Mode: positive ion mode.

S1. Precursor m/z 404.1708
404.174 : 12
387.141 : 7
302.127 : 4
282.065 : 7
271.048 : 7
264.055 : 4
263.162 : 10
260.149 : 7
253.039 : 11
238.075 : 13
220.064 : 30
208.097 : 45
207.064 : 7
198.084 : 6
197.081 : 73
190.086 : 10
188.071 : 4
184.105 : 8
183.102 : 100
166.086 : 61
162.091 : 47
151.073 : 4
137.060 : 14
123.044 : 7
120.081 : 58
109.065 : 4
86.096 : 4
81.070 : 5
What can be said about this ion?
Small ions: 137.060 C8H9O2+, 123.044 C7H7O2+, 120.081 C8H10N+, 81.070 C6H9+. Possible markers: 120.081 (phenylalanine immonium). Candidate ion formulas, none certain: C19H28ClN3NaO3+ 0.08. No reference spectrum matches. Observed at 171 s.

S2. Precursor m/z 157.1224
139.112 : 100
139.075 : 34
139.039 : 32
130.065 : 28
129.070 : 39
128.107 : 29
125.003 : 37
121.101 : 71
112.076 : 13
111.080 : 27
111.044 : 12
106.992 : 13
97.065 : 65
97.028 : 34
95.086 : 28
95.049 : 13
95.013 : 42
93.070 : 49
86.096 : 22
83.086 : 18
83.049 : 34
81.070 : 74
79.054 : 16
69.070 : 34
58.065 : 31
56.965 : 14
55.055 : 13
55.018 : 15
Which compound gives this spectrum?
Losses from the precursor: H2O to 139.112, 2 H2O to 121.101, C2H6O to 111.080. Small ions: 139.112 C9H15O+, 128.107 C7H14NO+, 112.076 C6H10NO+, 111.080 C7H11O+, 97.065 C6H9O+, 95.086 C7H11+, 86.096 C5H12N+, 83.086 C6H11+, 83.049 C5H7O+, 81.070 C6H9+, 69.070 C5H9+, 55.055 C4H7+, 55.018 C3H3O+. Possible markers: 86.096 (leucine or isoleucine immonium). Formula: undetermined. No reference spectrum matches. Observed at 166 s.

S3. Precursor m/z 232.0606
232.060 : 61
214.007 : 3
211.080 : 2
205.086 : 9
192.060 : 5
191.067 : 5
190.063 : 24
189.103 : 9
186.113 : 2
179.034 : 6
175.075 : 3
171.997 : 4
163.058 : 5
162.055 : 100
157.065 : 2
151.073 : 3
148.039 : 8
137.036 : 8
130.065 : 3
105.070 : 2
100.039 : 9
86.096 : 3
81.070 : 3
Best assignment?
Candidate ion formulas, none certain: C12H10NO4+ 0.80. Top candidate: [M+H]+ of C12H9NO4. If C12H10NO4+: fragments: 179.034 C9H7O4+, 162.055 C9H8NO2+, 148.039 C8H6NO2+, 100.039 C4H6NO2+. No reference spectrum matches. Observed at 181 s.

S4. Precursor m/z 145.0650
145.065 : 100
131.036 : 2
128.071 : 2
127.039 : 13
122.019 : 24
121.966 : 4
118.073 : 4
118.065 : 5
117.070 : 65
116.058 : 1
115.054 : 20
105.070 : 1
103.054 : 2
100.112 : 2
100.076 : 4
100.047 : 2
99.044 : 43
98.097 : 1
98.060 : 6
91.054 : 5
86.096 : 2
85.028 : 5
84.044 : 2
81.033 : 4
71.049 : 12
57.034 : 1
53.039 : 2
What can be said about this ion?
The ion is C10H9O+. Observed at 165 s.

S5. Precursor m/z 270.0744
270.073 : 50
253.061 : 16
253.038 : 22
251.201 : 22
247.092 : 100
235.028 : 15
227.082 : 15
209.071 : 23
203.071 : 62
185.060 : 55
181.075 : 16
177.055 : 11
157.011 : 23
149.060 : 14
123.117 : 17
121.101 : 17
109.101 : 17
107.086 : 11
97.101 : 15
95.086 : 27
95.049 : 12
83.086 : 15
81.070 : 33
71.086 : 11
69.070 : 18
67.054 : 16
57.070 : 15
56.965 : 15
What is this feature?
Best ion formula, uncertain: C13H13NNaO4+. This ion alone may not settle the call. Observed at 108 s.

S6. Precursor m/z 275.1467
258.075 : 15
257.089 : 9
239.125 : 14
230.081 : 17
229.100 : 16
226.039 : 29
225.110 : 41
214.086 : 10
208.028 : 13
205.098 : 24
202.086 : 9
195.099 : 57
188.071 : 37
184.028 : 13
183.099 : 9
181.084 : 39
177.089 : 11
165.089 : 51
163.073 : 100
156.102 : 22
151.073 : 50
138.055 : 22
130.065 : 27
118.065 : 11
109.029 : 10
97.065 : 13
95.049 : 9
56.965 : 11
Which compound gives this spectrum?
Losses from the precursor: 2 H2O to 239.125. Small ions: 156.102 C8H14NO2+, 138.055 C7H8NO2+, 118.065 C8H8N+, 97.065 C6H9O+, 95.049 C6H7O+. Formula: undetermined. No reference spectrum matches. Observed at 83 s.

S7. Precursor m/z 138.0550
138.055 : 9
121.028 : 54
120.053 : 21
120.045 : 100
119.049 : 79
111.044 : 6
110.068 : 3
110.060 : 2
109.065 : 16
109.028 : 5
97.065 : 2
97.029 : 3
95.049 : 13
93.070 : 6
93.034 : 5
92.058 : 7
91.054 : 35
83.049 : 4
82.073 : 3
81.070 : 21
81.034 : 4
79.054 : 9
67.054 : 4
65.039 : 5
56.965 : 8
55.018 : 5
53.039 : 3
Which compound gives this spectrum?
The ion is C7H8NO2+. Observed at 128 s.

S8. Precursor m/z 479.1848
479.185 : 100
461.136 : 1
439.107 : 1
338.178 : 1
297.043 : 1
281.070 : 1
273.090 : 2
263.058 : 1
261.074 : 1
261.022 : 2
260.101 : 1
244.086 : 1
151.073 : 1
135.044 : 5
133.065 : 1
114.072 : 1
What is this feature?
Candidate ion formulas, none certain: C23H31N2O7S+ 0.18. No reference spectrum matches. Observed at 149 s.

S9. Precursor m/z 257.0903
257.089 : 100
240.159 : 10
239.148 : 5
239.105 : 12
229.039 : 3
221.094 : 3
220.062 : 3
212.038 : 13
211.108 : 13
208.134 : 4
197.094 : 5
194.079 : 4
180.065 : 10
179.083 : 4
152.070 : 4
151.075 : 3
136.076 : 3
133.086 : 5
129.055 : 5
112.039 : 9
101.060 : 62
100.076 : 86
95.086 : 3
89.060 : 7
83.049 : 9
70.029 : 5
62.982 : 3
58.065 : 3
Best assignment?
Small ions: 133.086 C6H13O3+, 129.055 C6H9O3+, 112.039 C5H6NO2+, 101.060 C5H9O2+, 100.076 C5H10NO+, 89.060 C4H9O2+, 83.049 C5H7O+, 70.029 C3H4NO+. Formula: undetermined. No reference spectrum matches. Observed at 44 s.

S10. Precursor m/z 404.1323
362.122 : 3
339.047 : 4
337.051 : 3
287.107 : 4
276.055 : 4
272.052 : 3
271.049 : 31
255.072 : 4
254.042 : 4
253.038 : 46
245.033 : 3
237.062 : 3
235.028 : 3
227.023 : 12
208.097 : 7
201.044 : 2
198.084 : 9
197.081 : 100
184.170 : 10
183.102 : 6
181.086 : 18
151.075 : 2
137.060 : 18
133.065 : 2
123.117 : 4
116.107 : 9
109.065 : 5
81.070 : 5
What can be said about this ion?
Small ions: 116.107 C6H14NO+, 109.065 C7H9O+, 81.070 C6H9+. Formula: undetermined. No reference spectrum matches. Observed at 162 s.

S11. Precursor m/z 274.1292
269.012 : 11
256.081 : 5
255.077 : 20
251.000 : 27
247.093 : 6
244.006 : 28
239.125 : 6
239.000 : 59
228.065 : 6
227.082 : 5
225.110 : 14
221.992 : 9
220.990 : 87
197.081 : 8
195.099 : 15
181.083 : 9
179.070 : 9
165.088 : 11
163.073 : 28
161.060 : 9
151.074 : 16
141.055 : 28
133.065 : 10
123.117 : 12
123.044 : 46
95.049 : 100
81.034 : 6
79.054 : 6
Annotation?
The ion is C12H20NO6+. A better scan would help confirm this. Observed at 108 s.

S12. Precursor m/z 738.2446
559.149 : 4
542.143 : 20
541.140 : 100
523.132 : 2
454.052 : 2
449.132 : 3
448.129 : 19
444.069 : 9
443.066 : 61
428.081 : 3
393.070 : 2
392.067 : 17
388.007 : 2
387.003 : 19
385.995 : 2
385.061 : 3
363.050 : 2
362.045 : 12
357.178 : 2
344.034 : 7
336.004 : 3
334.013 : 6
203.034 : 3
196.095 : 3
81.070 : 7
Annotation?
Candidate ion formulas, none certain: C30H44NO20+ 0.79. Top candidate: [M+NH4]+ of C30H40O20. If C30H44NO20+: main product ions: 559.149 C20H31O18+, 541.140 C20H29O17+, 448.129 C14H26NO15+, 443.066 C14H19O16+, 392.067 C10H18NO15+, 387.003 C10H11O16+, 81.070 C6H9+. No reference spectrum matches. Observed at 264 s.

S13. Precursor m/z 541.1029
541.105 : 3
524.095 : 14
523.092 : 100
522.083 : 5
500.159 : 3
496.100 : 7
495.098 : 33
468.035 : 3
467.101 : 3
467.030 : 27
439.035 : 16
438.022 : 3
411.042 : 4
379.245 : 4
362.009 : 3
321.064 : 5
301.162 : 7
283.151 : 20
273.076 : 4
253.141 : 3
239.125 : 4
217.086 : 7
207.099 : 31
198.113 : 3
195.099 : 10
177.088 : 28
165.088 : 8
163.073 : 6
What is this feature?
Losses from the precursor: H2O to 523.092, CH2O2 to 495.098. Formula: undetermined. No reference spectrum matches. Observed at 253 s.

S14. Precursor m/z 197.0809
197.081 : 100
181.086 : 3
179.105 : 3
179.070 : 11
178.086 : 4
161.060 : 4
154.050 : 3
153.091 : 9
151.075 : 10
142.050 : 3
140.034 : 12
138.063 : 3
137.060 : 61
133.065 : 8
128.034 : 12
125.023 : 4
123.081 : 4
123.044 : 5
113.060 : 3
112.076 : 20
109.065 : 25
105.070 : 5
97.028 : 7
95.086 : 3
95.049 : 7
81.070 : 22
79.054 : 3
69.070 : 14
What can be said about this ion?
C10H13O4+; most likely C10H12O4 as [M+H]+. No structure assigned. Confidence 0.87. Observed at 192 s.
Peak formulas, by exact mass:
  197.081 C10H13O4+ precursor
  179.070 C10H11O3+ loss of H2O
  161.060 C10H9O2+ loss of 2 H2O
  153.091 C9H13O2+ loss of CO2
  151.075 C9H11O2+ loss of CH2O2
  137.060 C8H9O2+ loss of C2H4O2
  133.065 C9H9O+ loss of CH2O2 + H2O
  125.023 C6H5O3+ loss of C4H8O
  123.081 C8H11O+ loss of C2H2O3
  123.044 C7H7O2+ loss of C3H6O2
  113.060 C6H9O2+ loss of C4H4O2
  109.065 C7H9O+ loss of C3H4O3
  105.070 C8H9+ loss of C2H4O4
  97.028 C5H5O2+
  95.086 C7H11+
  95.049 C6H7O+
  81.070 C6H9+
  79.054 C6H7+
  69.070 C5H9+

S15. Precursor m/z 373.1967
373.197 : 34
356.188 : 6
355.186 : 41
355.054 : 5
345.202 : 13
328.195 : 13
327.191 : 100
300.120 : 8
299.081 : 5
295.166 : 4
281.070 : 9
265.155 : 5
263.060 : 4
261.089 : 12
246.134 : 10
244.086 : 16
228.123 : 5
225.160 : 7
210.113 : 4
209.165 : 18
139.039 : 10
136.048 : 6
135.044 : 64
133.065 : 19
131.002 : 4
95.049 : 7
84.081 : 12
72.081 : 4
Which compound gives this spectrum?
C17H29N2O7+; most likely C17H28N2O7 as [M+H]+. No structure assigned. A better scan would help confirm this. Confidence 0.86. Observed at 147 s.
Peak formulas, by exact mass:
  373.197 C17H29N2O7+ precursor
  355.186 C17H27N2O6+ loss of H2O
  345.202 C16H29N2O6+ loss of CO
  327.191 C16H27N2O5+ loss of CH2O2
  265.155 C14H21N2O3+
  246.134 C11H20NO5+
  228.123 C11H18NO4+
  225.160 C12H21N2O2+
  210.113 C11H16NO3+
  209.165 C12H21N2O+
  139.039 C7H7O3+
  135.044 C8H7O2+
  133.065 C9H9O+
  95.049 C6H7O+
  84.081 C5H10N+
  72.081 C4H10N+

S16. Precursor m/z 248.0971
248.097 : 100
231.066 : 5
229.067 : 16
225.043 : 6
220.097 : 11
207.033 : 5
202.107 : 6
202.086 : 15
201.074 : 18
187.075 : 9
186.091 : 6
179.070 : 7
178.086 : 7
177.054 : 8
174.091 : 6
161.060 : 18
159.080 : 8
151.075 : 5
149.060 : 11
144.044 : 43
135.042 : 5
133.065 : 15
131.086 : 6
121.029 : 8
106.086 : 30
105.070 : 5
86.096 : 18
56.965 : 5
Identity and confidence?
Small ions: 106.086 C4H12NO2+. Formula: undetermined. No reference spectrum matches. Observed at 128 s.

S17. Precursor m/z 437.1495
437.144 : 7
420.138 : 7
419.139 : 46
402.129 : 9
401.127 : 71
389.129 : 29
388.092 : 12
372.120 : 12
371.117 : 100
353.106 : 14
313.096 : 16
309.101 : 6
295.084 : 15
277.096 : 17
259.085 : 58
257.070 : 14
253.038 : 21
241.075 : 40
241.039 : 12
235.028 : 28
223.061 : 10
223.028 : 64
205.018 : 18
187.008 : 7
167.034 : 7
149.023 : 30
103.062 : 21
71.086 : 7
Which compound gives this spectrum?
Reads as metal adduct ion. Confidence 0.53. Observed at 108 s.

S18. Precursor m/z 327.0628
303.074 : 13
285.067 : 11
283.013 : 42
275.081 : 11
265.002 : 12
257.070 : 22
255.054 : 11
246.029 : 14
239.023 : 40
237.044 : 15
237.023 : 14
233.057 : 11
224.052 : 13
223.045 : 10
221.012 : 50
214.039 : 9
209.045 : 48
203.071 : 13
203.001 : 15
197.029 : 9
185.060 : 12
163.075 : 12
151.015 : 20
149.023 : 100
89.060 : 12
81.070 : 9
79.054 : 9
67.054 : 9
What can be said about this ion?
Small ions: 89.060 C4H9O2+, 81.070 C6H9+, 79.054 C6H7+, 67.054 C5H7+. Formula: undetermined. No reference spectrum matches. Observed at 95 s.

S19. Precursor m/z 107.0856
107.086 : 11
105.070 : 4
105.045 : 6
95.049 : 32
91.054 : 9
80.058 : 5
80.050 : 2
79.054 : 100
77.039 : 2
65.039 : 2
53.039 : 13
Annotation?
Best ion formula, uncertain: C8H11+. Confidence 0.82. Observed at 177 s.
Peak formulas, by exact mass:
  107.086 C8H11+ precursor
  91.054 C7H7+ loss of CH4
  79.054 C6H7+ loss of C2H4
  53.039 C4H5+ loss of C4H6

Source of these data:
Instrument: Q Exactive
Run type: pooled QC
Method: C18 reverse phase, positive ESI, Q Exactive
Data set: Chemical and Genetic Fungal Diversity
